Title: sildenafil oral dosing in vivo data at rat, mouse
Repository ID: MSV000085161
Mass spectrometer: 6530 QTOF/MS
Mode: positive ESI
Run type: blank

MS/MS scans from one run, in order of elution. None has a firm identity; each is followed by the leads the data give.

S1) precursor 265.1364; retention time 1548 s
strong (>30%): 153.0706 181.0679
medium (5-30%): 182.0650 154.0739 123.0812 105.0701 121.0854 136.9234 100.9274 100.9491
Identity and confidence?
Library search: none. Formula: undetermined. Low-mass fragments fit 121.0854 C5H13O3+, 105.0701 C8H9+.

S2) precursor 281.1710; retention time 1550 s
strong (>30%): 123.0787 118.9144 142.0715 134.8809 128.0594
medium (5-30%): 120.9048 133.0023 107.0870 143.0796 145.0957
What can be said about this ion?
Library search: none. Formula: undetermined.

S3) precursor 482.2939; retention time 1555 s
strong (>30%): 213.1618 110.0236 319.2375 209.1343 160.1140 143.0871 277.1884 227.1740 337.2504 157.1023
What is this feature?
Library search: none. Formula: undetermined. Low-mass fragments fit 110.0236 C5H4NO2+.

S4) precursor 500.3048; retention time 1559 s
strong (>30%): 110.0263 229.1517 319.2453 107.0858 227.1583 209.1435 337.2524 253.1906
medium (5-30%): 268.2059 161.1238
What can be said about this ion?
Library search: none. Formula: undetermined. Low-mass fragments fit 107.0858 C8H11+.

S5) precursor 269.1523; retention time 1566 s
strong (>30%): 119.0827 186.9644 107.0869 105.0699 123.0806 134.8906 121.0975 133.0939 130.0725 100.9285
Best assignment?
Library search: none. Formula: undetermined. Low-mass fragments fit 121.0975 C4H13N2O2+, 105.0699 C8H9+.

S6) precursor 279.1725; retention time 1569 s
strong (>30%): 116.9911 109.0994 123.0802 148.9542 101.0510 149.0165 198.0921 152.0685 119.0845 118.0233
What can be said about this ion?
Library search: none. Formula: undetermined.

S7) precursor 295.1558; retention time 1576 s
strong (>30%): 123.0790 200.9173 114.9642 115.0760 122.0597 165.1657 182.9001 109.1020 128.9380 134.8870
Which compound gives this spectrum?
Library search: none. Formula: undetermined. Low-mass fragments fit 122.0597 C7H8NO+.

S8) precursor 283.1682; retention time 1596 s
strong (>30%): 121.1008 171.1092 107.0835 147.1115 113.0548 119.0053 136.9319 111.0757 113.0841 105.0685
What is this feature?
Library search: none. Formula: undetermined. Low-mass fragments fit 121.1008 C9H13+.
